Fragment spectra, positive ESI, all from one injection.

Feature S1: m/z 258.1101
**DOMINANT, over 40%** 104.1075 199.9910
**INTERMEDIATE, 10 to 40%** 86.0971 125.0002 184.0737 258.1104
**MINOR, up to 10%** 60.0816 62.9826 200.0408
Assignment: Low-mass fragments fit 104.1075 C5H14NO+, 86.0971 C5H12N+, 60.0816 C3H10N+. Retention 0.3 min.

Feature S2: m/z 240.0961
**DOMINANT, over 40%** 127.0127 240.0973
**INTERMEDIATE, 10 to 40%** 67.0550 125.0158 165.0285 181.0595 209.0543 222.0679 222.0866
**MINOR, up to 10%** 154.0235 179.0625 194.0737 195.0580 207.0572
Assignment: The ion is C13H17ClNO+. The selected precursor is its M+2 isotope peak. Retention 2.6 min.

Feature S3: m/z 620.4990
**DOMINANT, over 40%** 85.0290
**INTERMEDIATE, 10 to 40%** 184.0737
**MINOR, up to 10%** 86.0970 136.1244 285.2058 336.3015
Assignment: Low-mass fragments fit 86.0970 C5H12N+, 85.0290 C4H5O2+. Retention 3.2 min.

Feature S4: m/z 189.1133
**DOMINANT, over 40%** 107.0609 [C6H7N2+ (C4H6N2 lost)] 148.0872 [C8H10N3+ (C2H3N lost)] 189.1140 [precursor]
**INTERMEDIATE, 10 to 40%** 66.0347 [C4H4N+] 106.9049 120.9653 147.9314
**MINOR, up to 10%** 118.9494 121.0765 [C7H9N2+ (C3H4N2 lost)] 121.9730 143.9812 160.9846 162.1021 172.0874 [C10H10N3+ (NH3 lost)]
Assignment: The ion is C10H13N4+. A better scan would help confirm this. Estimated probability 0.96. Retention 4.6 min.

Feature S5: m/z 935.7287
**DOMINANT, over 40%** 847.6413 935.7312 [precursor]
**INTERMEDIATE, 10 to 40%** 67.0550 [C5H7+] 81.0707 [C6H9+] 95.0860 [C7H11+] 917.7216 [C57H98NaO7+ (H2O lost)]
**MINOR, up to 10%** 69.0707 [C5H9+] 91.0547 [C7H7+] 103.9716 109.1015 [C8H13+] 335.2190 655.4855 682.5079 817.6312
Assignment: Ion formula probably C57H100NaO8+. Estimated probability 0.75. Retention 5.0 min.

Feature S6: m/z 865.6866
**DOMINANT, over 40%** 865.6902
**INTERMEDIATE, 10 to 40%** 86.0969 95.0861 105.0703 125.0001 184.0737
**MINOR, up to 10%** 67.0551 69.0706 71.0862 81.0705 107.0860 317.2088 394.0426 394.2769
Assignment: Low-mass fragments fit 107.0860 C8H11+, 105.0703 C8H9+, 95.0861 C7H11+, 86.0969 C5H12N+, 81.0705 C6H9+, 71.0862 C5H11+, 69.0706 C5H9+, 67.0551 C5H7+. Retention 5.3 min.

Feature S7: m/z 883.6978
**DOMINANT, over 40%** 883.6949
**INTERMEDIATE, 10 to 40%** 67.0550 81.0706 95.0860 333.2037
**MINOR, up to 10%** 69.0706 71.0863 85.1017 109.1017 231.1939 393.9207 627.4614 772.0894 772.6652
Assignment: Low-mass fragments fit 109.1017 C8H13+, 95.0860 C7H11+, 85.1017 C6H13+, 81.0706 C6H9+, 71.0863 C5H11+, 69.0706 C5H9+, 67.0550 C5H7+. Retention 5.4 min.

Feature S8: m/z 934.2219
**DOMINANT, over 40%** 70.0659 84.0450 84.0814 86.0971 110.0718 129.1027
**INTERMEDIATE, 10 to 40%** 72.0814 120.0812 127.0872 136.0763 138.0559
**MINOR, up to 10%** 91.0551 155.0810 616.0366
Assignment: Low-mass fragments fit 138.0559 C7H8NO2+, 136.0763 C8H10NO+, 129.1027 C6H13N2O+, 127.0872 C6H11N2O+, 120.0812 C8H10N+, 110.0718 C5H8N3+, 91.0551 C7H7+, 86.0971 C5H12N+, 84.0814 C5H10N+, 84.0450 C4H6NO+, 72.0814 C4H10N+, 70.0659 C4H8N+. Retention 6.0 min.

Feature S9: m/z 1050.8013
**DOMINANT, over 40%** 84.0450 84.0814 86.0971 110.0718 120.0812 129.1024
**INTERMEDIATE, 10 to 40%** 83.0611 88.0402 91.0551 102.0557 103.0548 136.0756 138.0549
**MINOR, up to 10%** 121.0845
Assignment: Low-mass fragments fit 120.0812 C8H10N+, 110.0718 C5H8N3+, 103.0548 C8H7+, 102.0557 C4H8NO2+, 91.0551 C7H7+, 88.0402 C3H6NO2+, 86.0971 C5H12N+, 84.0814 C5H10N+, 84.0450 C4H6NO+, 83.0611 C4H7N2+. Retention 6.0 min.

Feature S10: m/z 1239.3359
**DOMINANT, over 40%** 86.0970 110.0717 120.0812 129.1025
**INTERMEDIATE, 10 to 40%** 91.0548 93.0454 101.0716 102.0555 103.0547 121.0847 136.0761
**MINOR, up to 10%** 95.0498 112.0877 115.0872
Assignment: Low-mass fragments fit 120.0812 C8H10N+, 115.0872 C5H11N2O+, 110.0717 C5H8N3+, 103.0547 C8H7+, 102.0555 C4H8NO2+, 101.0716 C4H9N2O+, 95.0498 C6H7O+, 93.0454 C5H5N2+, 91.0548 C7H7+, 86.0970 C5H12N+. Retention 6.0 min.

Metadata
Organism or sample type: Mus musculus
Instrument: Q Exactive Plus
Preparation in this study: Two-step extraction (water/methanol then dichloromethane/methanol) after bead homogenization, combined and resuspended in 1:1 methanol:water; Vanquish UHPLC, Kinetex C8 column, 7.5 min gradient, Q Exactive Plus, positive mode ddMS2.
Material: lung tissue
Extract: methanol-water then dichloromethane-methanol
Latitude and longitude as deposited: 35.19 N, 97.44 W
Health: healthy
Treatment: uninfected control
Method: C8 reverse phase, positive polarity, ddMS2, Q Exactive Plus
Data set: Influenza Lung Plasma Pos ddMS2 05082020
